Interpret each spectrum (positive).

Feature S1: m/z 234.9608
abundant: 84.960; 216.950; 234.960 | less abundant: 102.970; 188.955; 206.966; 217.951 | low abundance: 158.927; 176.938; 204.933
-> Likely inorganic or metal-containing ion. Observed at 2.5 min.

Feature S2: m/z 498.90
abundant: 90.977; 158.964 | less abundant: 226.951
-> Likely salt cluster ion: C7H3O10F6Na6+. Observed at 2.6 min.

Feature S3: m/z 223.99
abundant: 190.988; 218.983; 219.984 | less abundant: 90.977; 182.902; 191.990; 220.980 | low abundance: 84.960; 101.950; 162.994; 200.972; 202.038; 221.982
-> Likely metal adduct ion. Observed at 2.5 min.

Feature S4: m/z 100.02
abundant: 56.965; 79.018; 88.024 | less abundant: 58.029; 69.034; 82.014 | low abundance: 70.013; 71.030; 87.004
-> Unknown. Observed at 2.3 min.

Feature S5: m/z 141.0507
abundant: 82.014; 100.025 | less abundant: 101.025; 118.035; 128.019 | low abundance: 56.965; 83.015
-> Likely magnesium adduct ion: MgC4H9N2O2+. Observed at 2.5 min.

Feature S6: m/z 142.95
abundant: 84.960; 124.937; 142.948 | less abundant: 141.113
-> Likely inorganic or metal-containing ion. Observed at 2.7 min.

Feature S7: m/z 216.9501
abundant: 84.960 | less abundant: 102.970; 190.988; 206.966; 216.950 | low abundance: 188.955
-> Likely inorganic or metal-containing ion. Observed at 2.5 min.

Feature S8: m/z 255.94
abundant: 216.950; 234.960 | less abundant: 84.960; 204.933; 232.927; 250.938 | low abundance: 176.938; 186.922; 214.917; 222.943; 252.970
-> Likely inorganic or metal-containing ion. Observed at 2.6 min.

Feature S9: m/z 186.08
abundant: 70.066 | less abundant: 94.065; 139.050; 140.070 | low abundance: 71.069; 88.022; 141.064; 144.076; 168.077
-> By mass alone: 94.065 C6H8N+, 70.066 C4H8N+. Observed at 2.9 min.

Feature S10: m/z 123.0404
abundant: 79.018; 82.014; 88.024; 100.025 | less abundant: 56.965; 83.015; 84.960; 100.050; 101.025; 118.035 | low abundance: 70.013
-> By mass alone: 100.050 C3H6N3O+. Observed at 2.5 min.

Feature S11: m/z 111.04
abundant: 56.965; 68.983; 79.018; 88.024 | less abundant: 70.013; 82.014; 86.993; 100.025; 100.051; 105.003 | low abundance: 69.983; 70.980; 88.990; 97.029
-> Unassigned. Observed at 2.5 min.

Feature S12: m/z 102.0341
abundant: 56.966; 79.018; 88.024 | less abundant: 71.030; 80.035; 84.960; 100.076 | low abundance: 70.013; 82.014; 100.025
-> No confident match or formula. Observed at 2.6 min.

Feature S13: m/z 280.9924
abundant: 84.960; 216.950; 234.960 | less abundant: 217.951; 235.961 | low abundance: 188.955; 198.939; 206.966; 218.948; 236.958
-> Likely inorganic or metal-containing ion. Observed at 2.5 min.

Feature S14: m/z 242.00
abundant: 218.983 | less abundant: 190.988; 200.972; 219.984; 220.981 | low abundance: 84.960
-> Likely inorganic or metal-containing ion. Observed at 2.5 min.

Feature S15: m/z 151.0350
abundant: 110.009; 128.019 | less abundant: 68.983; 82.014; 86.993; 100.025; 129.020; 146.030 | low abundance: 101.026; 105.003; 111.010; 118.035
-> Likely magnesium adduct ion: MgC5H7N2O2+. Observed at 2.6 min.

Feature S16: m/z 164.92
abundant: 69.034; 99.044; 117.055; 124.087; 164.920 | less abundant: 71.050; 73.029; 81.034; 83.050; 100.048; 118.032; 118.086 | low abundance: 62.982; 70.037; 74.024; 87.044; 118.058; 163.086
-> Unassigned. Observed at 2.8 min.

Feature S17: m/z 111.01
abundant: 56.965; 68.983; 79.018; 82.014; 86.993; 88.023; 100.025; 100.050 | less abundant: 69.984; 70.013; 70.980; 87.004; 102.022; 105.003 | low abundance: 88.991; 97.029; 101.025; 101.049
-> By mass alone: 79.018 C5H3O+. Observed at 2.4 min.

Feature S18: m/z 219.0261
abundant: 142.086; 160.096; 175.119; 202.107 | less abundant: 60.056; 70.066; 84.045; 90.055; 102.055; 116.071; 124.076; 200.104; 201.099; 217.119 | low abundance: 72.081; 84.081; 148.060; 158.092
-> By mass alone: 102.055 C4H8NO2+. Observed at 2.8 min.

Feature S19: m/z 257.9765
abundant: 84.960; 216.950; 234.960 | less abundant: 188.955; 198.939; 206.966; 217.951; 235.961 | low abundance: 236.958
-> Likely inorganic or metal-containing ion. Observed at 2.5 min.

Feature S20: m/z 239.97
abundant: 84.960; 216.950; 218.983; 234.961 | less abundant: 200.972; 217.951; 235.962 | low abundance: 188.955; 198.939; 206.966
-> Likely inorganic or metal-containing ion. Observed at 2.5 min.

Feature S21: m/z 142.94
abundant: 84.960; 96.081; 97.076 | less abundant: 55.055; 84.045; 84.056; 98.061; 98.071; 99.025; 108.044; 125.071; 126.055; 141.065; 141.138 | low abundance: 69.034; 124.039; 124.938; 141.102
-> Unassigned. Observed at 3.0 min.

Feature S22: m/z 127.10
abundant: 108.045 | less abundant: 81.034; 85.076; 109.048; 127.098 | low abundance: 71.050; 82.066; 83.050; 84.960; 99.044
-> By mass alone: 85.076 C4H9N2+, 82.066 C5H8N+, 71.050 C4H7O+. Observed at 3.0 min.

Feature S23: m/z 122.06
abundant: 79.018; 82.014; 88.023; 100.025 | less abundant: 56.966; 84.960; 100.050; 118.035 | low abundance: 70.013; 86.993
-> By mass alone: 79.018 C5H3O+. Observed at 2.5 min.

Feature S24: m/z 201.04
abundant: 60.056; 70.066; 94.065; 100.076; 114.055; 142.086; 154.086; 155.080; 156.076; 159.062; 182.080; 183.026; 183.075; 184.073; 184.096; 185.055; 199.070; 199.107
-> Unassigned. Observed at 3.0 min.

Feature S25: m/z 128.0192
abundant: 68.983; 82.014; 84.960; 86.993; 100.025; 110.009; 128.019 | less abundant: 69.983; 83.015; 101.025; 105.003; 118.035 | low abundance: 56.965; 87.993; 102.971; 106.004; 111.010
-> Likely magnesium adduct ion: MgC3H6NO3+. Observed at 2.5 min.

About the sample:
Source: Nostoc punctiforme
Acquired on: Q Exactive
Preparation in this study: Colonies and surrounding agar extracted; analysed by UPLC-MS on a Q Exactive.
Genotype: wild type
Strain: ATCC 29133 (PCC 73102)
Medium: BG110 agar (no nitrogen)
Extract: colony and surrounding agar
Dataset: Nostoc punctiforme ATCC 29133
